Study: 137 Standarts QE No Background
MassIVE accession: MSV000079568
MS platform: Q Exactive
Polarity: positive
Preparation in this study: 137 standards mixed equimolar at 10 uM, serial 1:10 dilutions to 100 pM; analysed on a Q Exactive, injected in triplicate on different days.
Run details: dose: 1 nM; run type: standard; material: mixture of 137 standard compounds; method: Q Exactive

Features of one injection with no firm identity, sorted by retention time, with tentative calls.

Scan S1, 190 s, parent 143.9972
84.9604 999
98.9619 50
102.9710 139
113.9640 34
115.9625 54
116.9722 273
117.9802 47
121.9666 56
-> Reads as inorganic or metal-containing ion. Confidence 0.80.

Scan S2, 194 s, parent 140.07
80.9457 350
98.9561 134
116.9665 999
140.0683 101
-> Reads as inorganic or metal-containing ion. Confidence 0.80.

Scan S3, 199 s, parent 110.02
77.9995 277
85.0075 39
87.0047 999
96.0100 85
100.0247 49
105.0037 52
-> Probably not a sample metabolite as such: magnesium adduct ion, MgC2H4N3O+. This scan alone may not settle the call. Confidence 0.89.

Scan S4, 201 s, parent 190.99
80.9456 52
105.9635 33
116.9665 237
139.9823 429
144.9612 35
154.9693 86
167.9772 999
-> Reads as inorganic or metal-containing ion. Confidence 0.80.

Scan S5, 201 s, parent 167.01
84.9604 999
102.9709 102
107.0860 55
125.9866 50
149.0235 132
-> Reads as inorganic or metal-containing ion. This scan alone may not settle the call. Confidence 0.67.

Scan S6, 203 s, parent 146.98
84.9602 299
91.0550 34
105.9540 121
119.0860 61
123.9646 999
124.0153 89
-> Reads as inorganic or metal-containing ion. Confidence 0.80.

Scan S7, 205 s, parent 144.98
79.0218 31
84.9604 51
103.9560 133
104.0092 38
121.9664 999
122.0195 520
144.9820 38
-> Reads as inorganic or metal-containing ion. Confidence 0.80.

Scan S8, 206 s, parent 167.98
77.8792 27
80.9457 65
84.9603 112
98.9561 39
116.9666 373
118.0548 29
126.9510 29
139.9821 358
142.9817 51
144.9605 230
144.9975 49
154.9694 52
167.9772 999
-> Reads as inorganic or metal-containing ion. Confidence 0.80.

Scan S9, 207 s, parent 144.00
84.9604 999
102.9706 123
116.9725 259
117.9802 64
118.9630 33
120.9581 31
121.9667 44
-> Reads as inorganic or metal-containing ion. Confidence 0.80.

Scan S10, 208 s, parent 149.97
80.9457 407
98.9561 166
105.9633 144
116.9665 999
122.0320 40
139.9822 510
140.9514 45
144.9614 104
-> Reads as inorganic or metal-containing ion. Confidence 0.80.

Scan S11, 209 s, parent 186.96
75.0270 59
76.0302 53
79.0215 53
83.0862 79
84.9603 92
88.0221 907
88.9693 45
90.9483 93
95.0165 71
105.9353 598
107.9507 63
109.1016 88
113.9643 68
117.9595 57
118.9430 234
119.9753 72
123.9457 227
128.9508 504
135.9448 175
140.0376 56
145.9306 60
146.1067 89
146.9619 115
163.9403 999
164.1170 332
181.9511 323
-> Reads as inorganic or metal-containing ion. Confidence 0.80.

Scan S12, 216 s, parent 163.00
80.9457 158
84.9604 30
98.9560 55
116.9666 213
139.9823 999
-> Reads as inorganic or metal-containing ion. Confidence 0.80.

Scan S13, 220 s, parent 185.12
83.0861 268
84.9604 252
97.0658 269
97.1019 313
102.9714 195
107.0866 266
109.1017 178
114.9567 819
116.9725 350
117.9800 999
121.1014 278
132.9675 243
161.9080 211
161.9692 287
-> Reads as inorganic or metal-containing ion. This scan alone may not settle the call. Confidence 0.68.

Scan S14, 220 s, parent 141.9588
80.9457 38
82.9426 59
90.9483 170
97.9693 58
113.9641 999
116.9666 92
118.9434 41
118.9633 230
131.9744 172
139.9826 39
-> Reads as inorganic or metal-containing ion. Confidence 0.80.

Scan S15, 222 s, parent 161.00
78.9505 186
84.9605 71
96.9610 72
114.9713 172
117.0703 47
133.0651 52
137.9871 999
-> Reads as inorganic or metal-containing ion. Confidence 0.80.

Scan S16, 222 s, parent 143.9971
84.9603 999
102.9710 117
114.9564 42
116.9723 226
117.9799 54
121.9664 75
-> Reads as inorganic or metal-containing ion. Confidence 0.80.
